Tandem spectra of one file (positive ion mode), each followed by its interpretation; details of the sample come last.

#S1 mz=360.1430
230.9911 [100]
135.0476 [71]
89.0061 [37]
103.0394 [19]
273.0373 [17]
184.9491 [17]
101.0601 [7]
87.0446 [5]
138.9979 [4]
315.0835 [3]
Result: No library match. Formula: undetermined. Low-mass fragments fit 103.0394 C4H7O3+, 101.0601 C5H9O2+. Retention time: 0.3 min.

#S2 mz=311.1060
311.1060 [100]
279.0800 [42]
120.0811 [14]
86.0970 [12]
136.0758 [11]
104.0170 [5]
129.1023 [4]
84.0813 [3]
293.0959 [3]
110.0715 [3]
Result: Ion formula probably C14H19N2O4S+. Another ion of the same compound would help confirm this. (p = 0.59). Retention time: 4.0 min.
Annotated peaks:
  84.0813 C5H10N+
  86.0970 C5H12N+
  104.0170 C3H6NOS+
  120.0811 C8H10N+
  129.1023 C6H13N2O+
  136.0758 C8H10NO+
  279.0800 C13H15N2O3S+ loss of CH4O
  293.0959 C14H17N2O3S+ loss of H2O
  311.1060 C14H19N2O4S+ precursor

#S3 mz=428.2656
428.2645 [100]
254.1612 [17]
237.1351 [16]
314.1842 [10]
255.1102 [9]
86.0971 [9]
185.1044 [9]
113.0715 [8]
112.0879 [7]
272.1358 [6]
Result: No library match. Formula: undetermined. Low-mass fragments fit 113.0715 C5H9N2O+, 86.0971 C5H12N+. Possible markers: 86.0971 (leucine or isoleucine immonium). Retention time: 4.0 min.

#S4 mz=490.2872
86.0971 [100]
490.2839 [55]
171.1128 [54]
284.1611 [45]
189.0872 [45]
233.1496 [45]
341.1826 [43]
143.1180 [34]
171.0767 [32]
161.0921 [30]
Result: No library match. Formula candidates: C21H40N5O8+ (score 0.31, explains 100%). Low-mass fragments fit 171.0767 C7H11N2O3+, 161.0921 C6H13N2O3+, 86.0971 C5H12N+. Possible markers: 86.0971 (leucine or isoleucine immonium). Retention time: 4.1 min.

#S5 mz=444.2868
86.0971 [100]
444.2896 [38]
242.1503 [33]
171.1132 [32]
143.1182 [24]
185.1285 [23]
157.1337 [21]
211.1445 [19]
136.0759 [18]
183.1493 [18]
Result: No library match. Formula candidates: C25H38N3O4+ (score 0.24, explains 96%). Low-mass fragments fit 86.0971 C5H12N+. Possible markers: 86.0971 (leucine or isoleucine immonium). Retention time: 4.1 min.

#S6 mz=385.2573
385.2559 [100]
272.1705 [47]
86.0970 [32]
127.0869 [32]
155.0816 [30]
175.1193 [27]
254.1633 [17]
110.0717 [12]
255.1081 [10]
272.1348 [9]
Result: Ion C17H33N6O4+, likely [M+H]+ of C17H32N6O4; structure open. (p = 0.95). Retention time: 4.2 min.
Annotated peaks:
  86.0970 C5H12N+
  110.0717 C5H8N3+
  127.0869 C6H11N2O+
  155.0816 C7H11N2O2+
  175.1193 C6H15N4O2+
  255.1081 C10H15N4O4+
  272.1348 C10H18N5O4+
  385.2559 C17H33N6O4+ precursor

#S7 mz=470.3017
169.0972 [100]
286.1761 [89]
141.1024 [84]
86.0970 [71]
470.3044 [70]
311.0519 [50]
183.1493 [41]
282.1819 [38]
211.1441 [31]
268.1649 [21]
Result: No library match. Formula candidates: C27H40N3O4+ (score 0.14, explains 83%). Low-mass fragments fit 86.0970 C5H12N+. Possible markers: 86.0970 (leucine or isoleucine immonium). Retention time: 4.4 min.

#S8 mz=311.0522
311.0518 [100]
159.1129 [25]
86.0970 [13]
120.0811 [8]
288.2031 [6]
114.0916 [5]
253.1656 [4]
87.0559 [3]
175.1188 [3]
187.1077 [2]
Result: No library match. Formula candidates: C13H15N2O3S2+ (score 0.21, explains 70%). Low-mass fragments fit 87.0559 C3H7N2O+, 86.0970 C5H12N+. Possible markers: 86.0970 (leucine or isoleucine immonium). Retention time: 4.4 min.

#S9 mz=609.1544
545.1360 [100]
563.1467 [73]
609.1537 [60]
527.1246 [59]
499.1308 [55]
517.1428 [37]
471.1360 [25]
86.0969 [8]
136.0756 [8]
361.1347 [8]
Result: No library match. Formula: undetermined. Low-mass fragments fit 86.0969 C5H12N+. Retention time: 4.4 min.

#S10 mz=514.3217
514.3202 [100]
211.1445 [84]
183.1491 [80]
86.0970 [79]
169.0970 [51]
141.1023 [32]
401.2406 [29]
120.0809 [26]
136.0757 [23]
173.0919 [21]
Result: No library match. Formula: undetermined. Low-mass fragments fit 173.0919 C7H13N2O3+, 120.0809 C8H10N+, 86.0970 C5H12N+. Possible markers: 120.0809 (phenylalanine immonium), 86.0970 (leucine or isoleucine immonium). Retention time: 4.5 min.

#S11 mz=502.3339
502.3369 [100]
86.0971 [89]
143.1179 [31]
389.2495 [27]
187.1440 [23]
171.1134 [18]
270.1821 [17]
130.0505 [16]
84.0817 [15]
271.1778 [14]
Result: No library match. Formula: undetermined. Low-mass fragments fit 130.0505 C5H8NO3+, 86.0971 C5H12N+, 84.0817 C5H10N+. Possible markers: 86.0971 (leucine or isoleucine immonium), 84.0817 (lysine or pipecolate immonium). Retention time: 4.5 min.

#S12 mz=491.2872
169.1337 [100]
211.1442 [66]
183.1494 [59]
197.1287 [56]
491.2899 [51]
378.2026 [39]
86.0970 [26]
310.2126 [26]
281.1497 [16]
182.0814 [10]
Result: Ion C25H39N4O6+, likely [M+H]+ of C25H38N4O6; structure open. (p = 0.83). Retention time: 4.5 min.
Annotated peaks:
  86.0970 C5H12N+
  169.1337 C9H17N2O+
  182.0814 C9H12NO3+
  183.1494 C10H19N2O+
  197.1287 C10H17N2O2+
  211.1442 C11H19N2O2+
  281.1497 C14H21N2O4+
  310.2126 C16H28N3O3+
  378.2026 C19H28N3O5+
  491.2899 C25H39N4O6+ precursor

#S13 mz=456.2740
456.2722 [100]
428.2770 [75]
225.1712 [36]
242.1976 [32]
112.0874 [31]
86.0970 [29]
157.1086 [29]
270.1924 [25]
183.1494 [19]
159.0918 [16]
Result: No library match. Formula candidates: C23H34N7O3+ (score 0.11, explains 100%). Low-mass fragments fit 159.0918 C10H11N2+, 157.1086 C6H13N4O+, 86.0970 C5H12N+. Possible markers: 159.0918 (tryptophan immonium), 86.0970 (leucine or isoleucine immonium). Retention time: 4.6 min.

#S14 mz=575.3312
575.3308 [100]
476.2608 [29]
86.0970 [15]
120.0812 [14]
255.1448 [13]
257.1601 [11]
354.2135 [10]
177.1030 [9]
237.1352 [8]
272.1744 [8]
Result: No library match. Formula candidates: C29H48N2NaO8+ (score 0.10, explains 93%). Low-mass fragments fit 120.0812 C8H10N+, 86.0970 C5H12N+. Possible markers: 120.0812 (phenylalanine immonium), 86.0970 (leucine or isoleucine immonium). Retention time: 4.7 min.

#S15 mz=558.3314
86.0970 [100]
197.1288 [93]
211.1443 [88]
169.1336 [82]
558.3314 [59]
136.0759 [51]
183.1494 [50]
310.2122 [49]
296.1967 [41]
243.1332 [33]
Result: Ion C26H48N5O6S+, likely [M+H]+ of C26H47N5O6S; structure open. (p = 0.82). Retention time: 4.8 min.
Annotated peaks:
  86.0970 C5H12N+
  136.0759 C8H10NO+
  169.1336 C9H17N2O+
  183.1494 C10H19N2O+
  197.1288 C10H17N2O2+
  211.1443 C11H19N2O2+
  296.1967 C15H26N3O3+
  310.2122 C16H28N3O3+
  558.3314 C26H48N5O6S+ precursor

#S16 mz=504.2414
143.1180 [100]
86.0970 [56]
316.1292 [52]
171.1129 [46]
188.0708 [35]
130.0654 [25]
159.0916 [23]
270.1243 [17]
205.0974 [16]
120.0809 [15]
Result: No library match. Formula: undetermined. Low-mass fragments fit 159.0916 C10H11N2+, 130.0654 C9H8N+, 120.0809 C8H10N+, 86.0970 C5H12N+. Possible markers: 159.0916 (tryptophan immonium), 130.0654 (indole methylene), 120.0809 (phenylalanine immonium). Retention time: 5.0 min.

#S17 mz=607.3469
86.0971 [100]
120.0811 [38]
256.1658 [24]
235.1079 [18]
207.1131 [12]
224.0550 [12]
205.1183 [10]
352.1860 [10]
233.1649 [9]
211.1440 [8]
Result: Ion C29H47N6O8+, likely [M+H]+ of C29H46N6O8; structure open. (p = 0.82). Retention time: 5.1 min.
Annotated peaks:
  86.0971 C5H12N+
  120.0811 C8H10N+
  205.1183 C8H17N2O4+
  207.1131 C11H15N2O2+
  211.1440 C11H19N2O2+
  224.0550 C10H10NO5+
  233.1649 C14H21N2O+
  235.1079 C12H15N2O3+
  256.1658 C12H22N3O3+

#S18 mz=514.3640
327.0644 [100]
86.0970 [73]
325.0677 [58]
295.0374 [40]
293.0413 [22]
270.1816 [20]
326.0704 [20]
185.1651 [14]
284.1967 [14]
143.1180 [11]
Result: Ion C25H48N5O6+, likely [M+H]+ of C25H47N5O6; structure open. Some main peaks are unassigned, so the spectrum may be mixed. Retention time: 5.2 min.

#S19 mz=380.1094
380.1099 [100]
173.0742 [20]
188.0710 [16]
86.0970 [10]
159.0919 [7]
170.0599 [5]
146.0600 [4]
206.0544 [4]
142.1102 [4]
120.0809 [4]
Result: Ion C17H22N3O3S2+, likely [M+H]+ of C17H21N3O3S2; structure open. (p = 0.75). Retention time: 5.2 min.
Annotated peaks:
  86.0970 C5H12N+
  120.0809 C8H10N+
  146.0600 C9H8NO+
  159.0919 C10H11N2+
  173.0742 C7H13N2OS+
  188.0710 C11H10NO2+
  380.1099 C17H22N3O3S2+ precursor
Structure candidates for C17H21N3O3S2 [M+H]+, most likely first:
  CC=CSSCC(N)C(=O)NC(Cc1c[nH]c2ccccc12)C(=O)O (in silico) (20%)
  other (80%)

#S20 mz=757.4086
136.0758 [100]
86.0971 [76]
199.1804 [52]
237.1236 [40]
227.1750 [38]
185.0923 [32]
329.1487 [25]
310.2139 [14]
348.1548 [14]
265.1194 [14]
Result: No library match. Formula: undetermined. Low-mass fragments fit 86.0971 C5H12N+. Possible markers: 86.0971 (leucine or isoleucine immonium). Retention time: 5.3 min.

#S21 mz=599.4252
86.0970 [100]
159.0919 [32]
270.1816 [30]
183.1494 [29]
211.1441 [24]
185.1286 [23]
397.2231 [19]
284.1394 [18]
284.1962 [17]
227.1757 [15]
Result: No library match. Formula: undetermined. Low-mass fragments fit 159.0919 C10H11N2+, 86.0970 C5H12N+. Possible markers: 159.0919 (tryptophan immonium), 86.0970 (leucine or isoleucine immonium). Retention time: 5.4 min.

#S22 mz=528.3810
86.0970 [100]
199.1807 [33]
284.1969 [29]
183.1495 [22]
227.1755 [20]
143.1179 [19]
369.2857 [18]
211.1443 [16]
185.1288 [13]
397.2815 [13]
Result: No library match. Formula candidates: C31H50N3O4+ (score 0.16, explains 90%). Low-mass fragments fit 86.0970 C5H12N+. Possible markers: 86.0970 (leucine or isoleucine immonium). Retention time: 5.4 min.

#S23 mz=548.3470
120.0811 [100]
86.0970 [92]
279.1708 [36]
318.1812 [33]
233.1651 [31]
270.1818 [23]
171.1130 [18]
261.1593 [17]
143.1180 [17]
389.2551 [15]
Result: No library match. Formula: undetermined. Low-mass fragments fit 120.0811 C8H10N+, 86.0970 C5H12N+. Possible markers: 120.0811 (phenylalanine immonium), 86.0970 (leucine or isoleucine immonium). Retention time: 5.4 min.

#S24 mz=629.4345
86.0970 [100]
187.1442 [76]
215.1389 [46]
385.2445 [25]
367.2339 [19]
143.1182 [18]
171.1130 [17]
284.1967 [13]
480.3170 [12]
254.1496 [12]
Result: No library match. Formula: undetermined. Low-mass fragments fit 86.0970 C5H12N+. Possible markers: 86.0970 (leucine or isoleucine immonium). Retention time: 5.4 min.

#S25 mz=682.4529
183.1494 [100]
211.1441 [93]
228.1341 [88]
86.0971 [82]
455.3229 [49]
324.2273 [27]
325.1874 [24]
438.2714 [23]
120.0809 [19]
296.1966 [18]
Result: Ion C33H60N7O8+, likely [M+H]+ of C33H59N7O8; structure open. (p = 0.84). Retention time: 5.5 min.
Annotated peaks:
  86.0971 C5H12N+
  120.0809 C8H10N+
  183.1494 C10H19N2O+
  211.1441 C11H19N2O2+
  228.1341 C10H18N3O3+
  296.1966 C15H26N3O3+
  438.2714 C21H36N5O5+
  455.3229 C23H43N4O5+

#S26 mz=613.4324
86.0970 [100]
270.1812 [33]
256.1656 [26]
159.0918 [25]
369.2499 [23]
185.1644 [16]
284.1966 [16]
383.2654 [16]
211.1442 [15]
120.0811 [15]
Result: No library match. Formula: undetermined. Low-mass fragments fit 159.0918 C10H11N2+, 120.0811 C8H10N+, 86.0970 C5H12N+. Possible markers: 159.0918 (tryptophan immonium), 120.0811 (phenylalanine immonium), 86.0970 (leucine or isoleucine immonium). Retention time: 5.5 min.

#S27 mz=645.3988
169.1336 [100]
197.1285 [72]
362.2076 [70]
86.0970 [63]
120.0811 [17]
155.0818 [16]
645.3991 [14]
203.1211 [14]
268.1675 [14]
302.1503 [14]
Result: Ion C30H57N6O7S+, likely [M+H]+ of C30H56N6O7S; structure open. This scan alone may not settle the call. (p = 0.76). Retention time: 5.5 min.
Annotated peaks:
  86.0970 C5H12N+
  120.0811 C8H10N+
  155.0818 C7H11N2O2+
  169.1336 C9H17N2O+
  197.1285 C10H17N2O2+
  203.1211 C9H19N2OS+
  362.2076 C19H28N3O4+
  645.3991 C30H57N6O7S+ precursor

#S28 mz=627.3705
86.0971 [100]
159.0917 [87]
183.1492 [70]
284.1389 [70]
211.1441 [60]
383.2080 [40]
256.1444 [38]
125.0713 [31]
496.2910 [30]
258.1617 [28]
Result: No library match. Formula: undetermined. Low-mass fragments fit 159.0917 C10H11N2+, 125.0713 C6H9N2O+, 86.0971 C5H12N+. Possible markers: 159.0917 (tryptophan immonium), 86.0971 (leucine or isoleucine immonium). Retention time: 5.7 min.

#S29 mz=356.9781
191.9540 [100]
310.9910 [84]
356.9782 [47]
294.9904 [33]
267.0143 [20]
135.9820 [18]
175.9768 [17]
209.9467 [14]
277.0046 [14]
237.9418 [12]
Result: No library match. Formula: undetermined. Retention time: 5.7 min.

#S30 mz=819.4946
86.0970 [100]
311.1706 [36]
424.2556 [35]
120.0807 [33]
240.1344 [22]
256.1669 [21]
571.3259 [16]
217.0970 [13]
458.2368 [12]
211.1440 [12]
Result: Ion formula probably C40H67N8O10+. (p = 0.65). Retention time: 5.7 min.
Annotated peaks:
  86.0970 C5H12N+
  120.0807 C8H10N+
  211.1440 C11H19N2O2+
  217.0970 C12H13N2O2+
  240.1344 C11H18N3O3+
  256.1669 C12H22N3O3+
  458.2368 C18H32N7O7+

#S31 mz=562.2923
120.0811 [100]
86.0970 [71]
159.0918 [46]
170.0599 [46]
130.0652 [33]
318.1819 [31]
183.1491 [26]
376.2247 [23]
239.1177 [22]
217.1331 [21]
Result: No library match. Formula: undetermined. Low-mass fragments fit 159.0918 C10H11N2+, 130.0652 C9H8N+, 120.0811 C8H10N+, 86.0970 C5H12N+. Possible markers: 159.0918 (tryptophan immonium), 130.0652 (indole methylene), 120.0811 (phenylalanine immonium). Retention time: 5.8 min.

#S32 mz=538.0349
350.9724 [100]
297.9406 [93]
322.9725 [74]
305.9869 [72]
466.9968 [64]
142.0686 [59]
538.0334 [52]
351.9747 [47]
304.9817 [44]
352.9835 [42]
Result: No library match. Formula: undetermined. Retention time: 5.8 min.

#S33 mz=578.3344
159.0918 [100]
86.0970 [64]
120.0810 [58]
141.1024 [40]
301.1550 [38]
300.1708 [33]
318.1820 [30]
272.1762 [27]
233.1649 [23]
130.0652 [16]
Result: Ion C32H44N5O5+, likely [M+H]+ of C32H43N5O5; structure open. This scan alone may not settle the call. (p = 0.90). Retention time: 5.9 min.
Annotated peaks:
  86.0970 C5H12N+
  120.0810 C8H10N+
  130.0652 C9H8N+
  141.1024 C7H13N2O+
  159.0918 C10H11N2+
  233.1649 C14H21N2O+
  272.1762 C16H22N3O+
  300.1708 C17H22N3O2+
  301.1550 C17H21N2O3+
  318.1820 C17H24N3O3+

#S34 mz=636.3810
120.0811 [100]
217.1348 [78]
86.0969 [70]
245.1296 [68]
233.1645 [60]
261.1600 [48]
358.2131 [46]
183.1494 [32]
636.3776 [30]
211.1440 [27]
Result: Ion formula probably C32H54N5O6S+. (p = 0.53). Retention time: 5.9 min.
Annotated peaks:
  86.0969 C5H12N+
  120.0811 C8H10N+
  183.1494 C10H19N2O+
  211.1440 C11H19N2O2+
  217.1348 C13H17N2O+
  233.1645 C14H21N2O+
  245.1296 C14H17N2O2+
  261.1600 C15H21N2O2+
  636.3776 C32H54N5O6S+ precursor
Structure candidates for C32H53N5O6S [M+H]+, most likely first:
  CCC(C)C(NC(=O)C(N)CCSC)C(=O)NC(CC(C)C)C(=O)NC(Cc1ccccc1)C(=O)NC(CC(C)C)C(=O)O (in silico) (10%)
  other (90%)

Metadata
Sample origin: Escherichia coli
Mass spectrometer: Q Exactive
Strain: Nissle
Method: chelomics
Treatment: domoic acid
Material: culture extract
Dataset: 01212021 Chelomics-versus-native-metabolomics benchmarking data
